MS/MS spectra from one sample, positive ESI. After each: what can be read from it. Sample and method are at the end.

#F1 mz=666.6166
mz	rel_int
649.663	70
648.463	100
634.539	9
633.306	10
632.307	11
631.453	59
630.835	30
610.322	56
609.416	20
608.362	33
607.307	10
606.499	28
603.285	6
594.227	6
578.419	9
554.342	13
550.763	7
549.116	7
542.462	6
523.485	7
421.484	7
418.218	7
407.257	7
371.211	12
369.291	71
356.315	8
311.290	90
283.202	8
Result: Ion formula probably C45H80NO2+. A better scan would help confirm this. Some main peaks are unassigned, so the spectrum may be mixed. Retention time: 29.7 min.

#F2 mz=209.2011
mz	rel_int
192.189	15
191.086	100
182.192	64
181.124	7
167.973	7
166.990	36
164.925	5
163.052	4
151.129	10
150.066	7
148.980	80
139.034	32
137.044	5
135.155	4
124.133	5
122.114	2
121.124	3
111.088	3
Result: Ion formula C13H25N2+; adduct and structure open. A better scan would help confirm this. Some main peaks are unassigned, so the spectrum may be mixed. Retention time: 29.2 min.

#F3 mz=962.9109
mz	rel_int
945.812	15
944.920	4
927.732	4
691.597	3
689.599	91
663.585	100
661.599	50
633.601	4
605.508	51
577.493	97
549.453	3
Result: Ion formula probably C61H120NO6+. Some main peaks are unassigned, so the spectrum may be mixed. Retention time: 29.8 min.

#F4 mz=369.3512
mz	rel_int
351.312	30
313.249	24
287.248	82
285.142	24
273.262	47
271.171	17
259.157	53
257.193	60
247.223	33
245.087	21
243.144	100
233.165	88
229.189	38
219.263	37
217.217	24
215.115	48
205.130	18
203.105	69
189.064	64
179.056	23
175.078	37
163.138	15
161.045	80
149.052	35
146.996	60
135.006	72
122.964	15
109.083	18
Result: Ion formula C27H45+; adduct and structure open. A better scan would help confirm this. Some main peaks are unassigned, so the spectrum may be mixed. Retention time: 30.3 min.

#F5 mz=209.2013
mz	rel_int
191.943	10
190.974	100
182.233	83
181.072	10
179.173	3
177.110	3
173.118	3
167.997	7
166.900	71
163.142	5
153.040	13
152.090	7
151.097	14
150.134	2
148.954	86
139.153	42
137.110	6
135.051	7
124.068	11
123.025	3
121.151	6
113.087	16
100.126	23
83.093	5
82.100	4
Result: Ion formula C13H25N2+; adduct and structure open. A better scan would help confirm this. Some main peaks are unassigned, so the spectrum may be mixed. Retention time: 29.9 min.

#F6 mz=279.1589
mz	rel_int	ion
149.023	100	C8H5O3+ (loss of C8H18O)
Result: Likely formula C16H22O4 ([M+H]+, ion C16H23O4+). Likely class: Benzene and substituted derivatives. Retention time: 30.4 min.
Candidates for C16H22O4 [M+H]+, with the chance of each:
- Dibutyl phthalate, CCCCOC(=O)c1ccccc1C(=O)OCCCC: 0.27
- Diisobutyl phthalate, CC(C)COC(=O)c1ccccc1C(=O)OCC(C)C: 0.07
- Octyl hydrogen phthalate, CCCCCCCCOC(=O)c1ccccc1C(=O)O: 0.07
- not listed: 0.59

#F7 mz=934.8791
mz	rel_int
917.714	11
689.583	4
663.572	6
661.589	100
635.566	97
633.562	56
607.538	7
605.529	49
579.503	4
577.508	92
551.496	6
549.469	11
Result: Ion formula probably C59H116NO6+. Some main peaks are unassigned, so the spectrum may be mixed. Retention time: 29.3 min.

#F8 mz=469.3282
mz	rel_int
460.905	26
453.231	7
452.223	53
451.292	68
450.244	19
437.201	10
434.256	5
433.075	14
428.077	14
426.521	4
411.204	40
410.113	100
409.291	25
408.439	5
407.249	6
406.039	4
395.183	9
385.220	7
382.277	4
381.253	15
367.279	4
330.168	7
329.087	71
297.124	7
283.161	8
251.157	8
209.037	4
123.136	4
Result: Ion formula probably C28H46NaO4+. This ion alone may not settle the call. Retention time: 30.5 min.

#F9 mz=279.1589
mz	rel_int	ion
279.155	5
149.024	100	C8H5O3+ (loss of C8H18O)
Result: Likely formula C16H22O4 ([M+H]+, ion C16H23O4+). Likely class: Benzene and substituted derivatives. Retention time: 29.8 min.
Candidates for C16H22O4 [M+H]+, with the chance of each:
- Dibutyl phthalate, CCCCOC(=O)c1ccccc1C(=O)OCCCC: 0.27
- Diisobutyl phthalate, CC(C)COC(=O)c1ccccc1C(=O)OCC(C)C: 0.05
- Octyl hydrogen phthalate, CCCCCCCCOC(=O)c1ccccc1C(=O)O: 0.05
- not listed: 0.63

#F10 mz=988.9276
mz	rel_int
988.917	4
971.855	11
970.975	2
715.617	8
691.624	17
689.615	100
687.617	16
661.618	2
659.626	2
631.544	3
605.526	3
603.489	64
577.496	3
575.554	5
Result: Ion formula C63H122NO6+; adduct and structure open. A better scan would help confirm this. Some main peaks are unassigned, so the spectrum may be mixed. Retention time: 29.8 min.

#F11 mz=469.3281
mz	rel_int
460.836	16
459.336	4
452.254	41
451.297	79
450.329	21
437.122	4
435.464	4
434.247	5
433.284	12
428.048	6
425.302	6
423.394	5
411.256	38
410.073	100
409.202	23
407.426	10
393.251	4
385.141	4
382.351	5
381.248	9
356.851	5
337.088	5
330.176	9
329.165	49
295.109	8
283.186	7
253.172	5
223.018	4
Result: Ion formula probably C28H46NaO4+. This ion alone may not settle the call. Retention time: 30.0 min.

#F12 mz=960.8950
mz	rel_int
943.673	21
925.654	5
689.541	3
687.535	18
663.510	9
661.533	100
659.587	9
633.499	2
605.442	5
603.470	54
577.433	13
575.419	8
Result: Ion formula probably C61H118NO6+. A better scan would help confirm this. Some main peaks are unassigned, so the spectrum may be mixed. Retention time: 29.3 min.

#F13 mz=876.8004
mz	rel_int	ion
859.722	12
859.057	3
603.491	58
602.596	2
579.462	6	C35H63O6+
577.469	100	C35H63NO5+•
576.608	3
575.454	5
Result: Ion formula probably C55H106NO6+. Retention time: 29.5 min.

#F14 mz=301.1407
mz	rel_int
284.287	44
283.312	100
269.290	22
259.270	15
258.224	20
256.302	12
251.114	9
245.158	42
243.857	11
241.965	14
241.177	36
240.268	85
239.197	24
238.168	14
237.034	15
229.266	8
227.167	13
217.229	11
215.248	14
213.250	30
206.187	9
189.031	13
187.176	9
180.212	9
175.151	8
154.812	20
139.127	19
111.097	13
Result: Ion formula probably C16H22NaO4+. A better scan would help confirm this. Some main peaks are unassigned, so the spectrum may be mixed. Retention time: 30.0 min.

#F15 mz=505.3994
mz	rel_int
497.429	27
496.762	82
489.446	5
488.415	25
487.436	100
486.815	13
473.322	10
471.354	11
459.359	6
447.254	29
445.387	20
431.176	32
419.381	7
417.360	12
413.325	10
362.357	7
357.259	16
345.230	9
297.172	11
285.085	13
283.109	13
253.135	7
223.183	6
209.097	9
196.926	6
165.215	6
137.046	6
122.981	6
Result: Ion formula probably C30H53N2O4+. A better scan would help confirm this. Some main peaks are unassigned, so the spectrum may be mixed. Retention time: 30.2 min.

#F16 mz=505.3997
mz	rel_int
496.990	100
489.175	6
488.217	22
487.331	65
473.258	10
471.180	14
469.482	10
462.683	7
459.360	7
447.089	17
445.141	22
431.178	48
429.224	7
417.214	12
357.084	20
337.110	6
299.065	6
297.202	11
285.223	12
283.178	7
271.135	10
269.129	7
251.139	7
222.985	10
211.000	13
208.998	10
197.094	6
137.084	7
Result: Ion formula probably C30H53N2O4+. A better scan would help confirm this. Some main peaks are unassigned, so the spectrum may be mixed. Retention time: 30.5 min.

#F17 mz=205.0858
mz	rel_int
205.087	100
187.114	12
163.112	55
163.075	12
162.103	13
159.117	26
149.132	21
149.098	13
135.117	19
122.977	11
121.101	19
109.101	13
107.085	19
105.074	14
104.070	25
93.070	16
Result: Ion formula C12H13O3+; adduct and structure open. A better scan would help confirm this. Retention time: 29.1 min.

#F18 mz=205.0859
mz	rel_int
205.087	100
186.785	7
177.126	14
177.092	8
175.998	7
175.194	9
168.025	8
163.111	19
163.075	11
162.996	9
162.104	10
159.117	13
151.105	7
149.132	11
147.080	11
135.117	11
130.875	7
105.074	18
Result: Ion formula probably C12H13O3+. A better scan would help confirm this. Retention time: 30.4 min.

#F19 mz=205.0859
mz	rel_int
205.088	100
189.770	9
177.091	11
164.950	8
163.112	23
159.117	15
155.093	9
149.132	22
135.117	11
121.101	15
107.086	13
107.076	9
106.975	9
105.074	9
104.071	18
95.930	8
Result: Ion formula probably C12H13O3+. A better scan would help confirm this. Retention time: 29.5 min.

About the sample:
MS platform: LTQ Velos ETD
Method: LC-MS/MS lipidomics positive mode
Run type: pooled QC
Data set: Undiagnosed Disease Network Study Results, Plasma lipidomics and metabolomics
